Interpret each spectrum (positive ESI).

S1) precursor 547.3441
'243.134': 100 C11H19N2O4+,
'201.123': 61,
'547.344': 48 C24H47N6O8+ precursor,
'305.218': 44 C13H29N4O4+,
'443.250': 11 C20H35N4O7+ (loss of C4H12N2O),
'187.108': 10 C8H15N2O3+,
'401.239': 9 C18H33N4O6+ (loss of C6H14N2O2),
'244.137': 7,
'361.244': 6 C16H33N4O5+ (loss of C8H14N2O3),
'183.113': 5 C9H15N2O2+
Assignment: Tentatively CC(=O)N(O)CCCCCNC(=O)CCC(=O)N(O)CCCCCNC(=O)CCC(=O)N(O)CCCCN (C24H46N6O8, [M+H]+). It comes off at 2.2 min.
Structure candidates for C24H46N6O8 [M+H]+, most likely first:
- CC(=O)N(O)CCCCCNC(=O)CCC(=O)N(O)CCCCCNC(=O)CCC(=O)N(O)CCCCN: 0.52
- not listed: 0.48

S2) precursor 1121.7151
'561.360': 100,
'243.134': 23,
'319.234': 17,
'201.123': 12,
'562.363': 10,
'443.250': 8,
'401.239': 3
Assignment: The ion is C50H97N12O16+. Much of the strong signal is not assigned to this ion. It comes off at 2.3 min.

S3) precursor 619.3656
'201.123': 100,
'519.350': 69 C23H47N6O7+ (loss of C4H4O3),
'301.139': 57 C13H21N2O6+,
'319.234': 55 C14H31N4O4+,
'619.367': 44 C27H51N6O10+ precursor,
'401.239': 35,
'243.134': 34 C11H19N2O4+,
'283.129': 19 C13H19N2O5+,
'377.239': 17 C16H33N4O6+,
'419.250': 15 C18H35N4O7+
Assignment: [M+H]+ of C27H50N6O10; probably Desferrioxamine G1, NCCCCCN(O)C(=O)CCC(O)=NCCCCCN(O)C(=O)CCC(O)=NCCCCCN(O)C(=O)CCC(=O)O or a near isomer. Likely class: Fatty Acyls. It comes off at 2.3 min.
Structure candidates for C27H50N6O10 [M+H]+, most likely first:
- Desferrioxamine G1, NCCCCCN(O)C(=O)CCC(O)=NCCCCCN(O)C(=O)CCC(O)=NCCCCCN(O)C(=O)CCC(=O)O: 0.47
- not listed: 0.53

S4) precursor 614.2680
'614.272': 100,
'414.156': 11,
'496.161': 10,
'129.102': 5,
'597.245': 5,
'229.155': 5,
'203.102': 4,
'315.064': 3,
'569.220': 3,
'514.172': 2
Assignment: Ranked ion formulas (unconfirmed): C30H35F3N7O4+, score 0.73; C35H40N3O5S+, score 0.14; C31H40N3O10+, score 0.13. If right, neutral C30H34F3N7O4, [M+H]+. Assuming C30H35F3N7O4+: fragment formulas: 597.245 C30H32F3N6O4+, 514.172 C25H23F3N5O4+, 229.155 C11H21N2O3+, 203.102 C8H15N2O4+, 129.102 C6H13N2O+. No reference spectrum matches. It comes off at 2.4 min.

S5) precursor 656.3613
'230.114': 100 C9H16N3O4+,
'314.171': 51,
'414.156': 19 C11H24N7O10+,
'496.162': 16,
'199.144': 8 C10H19N2O2+,
'213.087': 8 C9H13N2O4+,
'399.260': 7,
'171.149': 7 C9H19N2O+,
'638.271': 7,
'397.153': 7
Assignment: Best ion formula, uncertain: C29H50N7O10+. It comes off at 2.4 min.

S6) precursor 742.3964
'496.277': 100,
'397.208': 93,
'742.399': 79 C33H56N7O12+ precursor,
'383.192': 76,
'284.124': 70,
'468.282': 56,
'643.330': 35 C28H47N6O11+ (loss of C5H9NO),
'369.213': 32,
'567.349': 23,
'595.345': 21
Assignment: Tentatively CCC(C)C(NC(=O)C(CCC(=O)O)NC(=O)CNC(=O)C1CCCN1C(=O)C(N)C(C)C)C(=O)NC(C(=O)NC(CCC(=O)O)C(=O)O)C(C)C or a related isomer (C33H55N7O12, [M+H]+). It comes off at 2.4 min.
Structure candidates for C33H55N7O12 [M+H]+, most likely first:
- CCC(C)C(NC(=O)C(CCC(=O)O)NC(=O)CNC(=O)C1CCCN1C(=O)C(N)C(C)C)C(=O)NC(C(=O)NC(CCC(=O)O)C(=O)O)C(C)C: 0.61
- CC(C)CC(NC(=O)C(CCC(=O)O)NC(=O)CNC(=O)C1CCCN1C(=O)C(N)C(C)C)C(=O)NC(C(=O)NC(CCC(=O)O)C(=O)O)C(C)C (in silico): 0.03
- not listed: 0.36

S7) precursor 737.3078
'177.076': 100 C7H13O5+,
'127.039': 27 C6H7O3+,
'159.065': 23 C7H11O4+,
'145.050': 15 C6H9O4+,
'129.055': 10 C6H9O3+,
'178.079': 4
Assignment: Best ion formula, uncertain: C29H53O21+. It comes off at 2.4 min.

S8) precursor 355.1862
'355.186': 100 C17H27N2O6+ precursor,
'319.165': 89 C17H23N2O4+ (loss of 2 H2O),
'211.144': 78 C11H19N2O2+ (loss of C6H8O4),
'309.181': 74 C16H25N2O4+ (loss of CH2O2),
'194.118': 17 C11H16NO2+ (loss of C6H11NO4),
'337.176': 13 C17H25N2O5+ (loss of H2O),
'223.144': 13 C12H19N2O2+ (loss of C5H8O4),
'212.128': 12 C11H18NO3+ (loss of C6H9NO3),
'320.169': 7,
'310.184': 6
Assignment: Tentatively CC(C)CC1C(=O)N2CCCC2C2(O)OC(C(=O)O)(C(C)C)C(=O)N12 or a related isomer (C17H26N2O6, [M+H]+). It comes off at 2.4 min.
Structure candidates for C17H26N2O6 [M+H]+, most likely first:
- CC(C)CC1C(=O)N2CCCC2C2(O)OC(C(=O)O)(C(C)C)C(=O)N12: 0.27
- not listed: 0.73

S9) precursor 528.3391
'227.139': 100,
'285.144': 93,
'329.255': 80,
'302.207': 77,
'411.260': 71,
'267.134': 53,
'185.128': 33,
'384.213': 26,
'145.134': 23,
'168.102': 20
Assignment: Low-mass fragments fit 145.134 C7H17N2O+. Ranked ion formulas (unconfirmed): C25H46N5O7+, score 0.25. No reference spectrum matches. It comes off at 2.5 min.

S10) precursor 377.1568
'216.088': 100 C10H10N5O+ (loss of C6H11NO4),
'345.131': 56 C15H17N6O4+ (loss of CH4O),
'377.157': 52 C16H21N6O5+ precursor,
'313.107': 27,
'336.123': 12,
'331.117': 9,
'201.123': 6,
'217.092': 5,
'144.102': 4,
'120.081': 4
Assignment: Best ion formula, uncertain: C16H21N6O5+. It comes off at 2.5 min.
Structure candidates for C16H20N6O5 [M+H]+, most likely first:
- COC(=O)NC(CCc1c(C)nc2n(C)c3nc[nH]c3c(=O)n12)C(=O)OC: 0.49
- not listed: 0.51

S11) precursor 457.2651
'201.123': 100,
'257.149': 65 C12H21N2O4+,
'229.155': 21 C11H21N2O3+,
'171.149': 14 C9H19N2O+,
'165.102': 13 C9H13N2O+,
'215.139': 13 C10H19N2O3+,
'270.145': 12 C12H20N3O4+ (loss of C9H17NO3),
'183.113': 11 C9H15N2O2+,
'129.102': 9 C6H13N2O+,
'199.144': 9 C10H19N2O2+
Assignment: Ion C21H37N4O7+, likely [M+H]+ of C21H36N4O7; structure open. It comes off at 2.5 min.
Structure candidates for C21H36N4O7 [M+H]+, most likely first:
- CCC(=O)N(O)CCCCCNC(=O)CCC(=O)N(O)CCCCCN1C(=O)CCC1=O (in silico): 0.15
- not listed: 0.85

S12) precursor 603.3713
'243.134': 100 C11H19N2O4+,
'201.123': 50,
'361.245': 34 C16H33N4O5+,
'603.372': 31 C27H51N6O9+ precursor,
'443.250': 9 C20H35N4O7+ (loss of C7H16N2O2),
'161.129': 7 C7H17N2O2+,
'401.239': 7 C18H33N4O6+,
'244.138': 6,
'165.102': 6 C9H13N2O+,
'183.113': 5 C9H15N2O2+
Assignment: [M+H]+ of C27H50N6O9; probably CC(=O)NCCCCCN(O)C(=O)CCC(=O)NCCCCCN(O)C(=O)CCC(=O)NCCCCCN(O)C(C)=O or a near isomer. Likely class: Fatty Acyls. It comes off at 2.5 min.
Structure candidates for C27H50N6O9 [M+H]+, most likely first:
- CC(=O)NCCCCCN(O)C(=O)CCC(=O)NCCCCCN(O)C(=O)CCC(=O)NCCCCCN(O)C(C)=O: 0.19
- not listed: 0.81

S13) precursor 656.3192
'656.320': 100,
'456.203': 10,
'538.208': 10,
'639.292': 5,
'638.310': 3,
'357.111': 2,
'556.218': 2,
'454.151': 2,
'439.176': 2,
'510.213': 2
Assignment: Neutral losses: NH3 to 639.292, H2O to 638.310. Ranked ion formulas (unconfirmed): C34H46N3O10+, score 0.16. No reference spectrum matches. It comes off at 2.5 min.

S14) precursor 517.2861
'318.202': 100 C14H28N3O5+ (loss of C9H13NO4),
'200.092': 62 C9H14NO4+,
'201.123': 25,
'285.144': 14 C13H21N2O5+,
'100.076': 11 C5H10NO+,
'319.206': 8,
'182.081': 6 C9H12NO3+,
'301.139': 6 C13H21N2O6+,
'267.134': 6 C13H19N2O4+,
'154.086': 4 C8H12NO2+
Assignment: Best ion formula, uncertain: C23H41N4O9+. It comes off at 2.6 min.
Structure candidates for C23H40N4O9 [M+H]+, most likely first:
- CC(C)CC(NC(=O)C(CO)NC(=O)C(NC(=O)CCC(=O)O)C(C)C)C(=O)NC(C(=O)O)C(C)C (in silico): 0.10
- not listed: 0.90

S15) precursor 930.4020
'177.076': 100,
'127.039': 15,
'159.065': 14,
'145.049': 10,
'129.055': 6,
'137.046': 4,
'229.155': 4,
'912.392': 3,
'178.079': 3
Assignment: Low-mass fragments fit 159.065 C7H11O4+, 129.055 C6H9O3+, 127.039 C6H7O3+. No confident formula. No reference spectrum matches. It comes off at 2.6 min.

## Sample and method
Sample origin: Streptomyces sp.
Mass spectrometer: Q Exactive
Study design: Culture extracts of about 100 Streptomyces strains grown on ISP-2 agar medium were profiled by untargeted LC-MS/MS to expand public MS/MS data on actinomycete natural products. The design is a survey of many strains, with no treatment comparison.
Sample: medium: ISP-2 agar; extract: methanol; method: C18 reversed phase, positive mode DDA, Q Exactive; material: culture extract; time: 14 days
Title: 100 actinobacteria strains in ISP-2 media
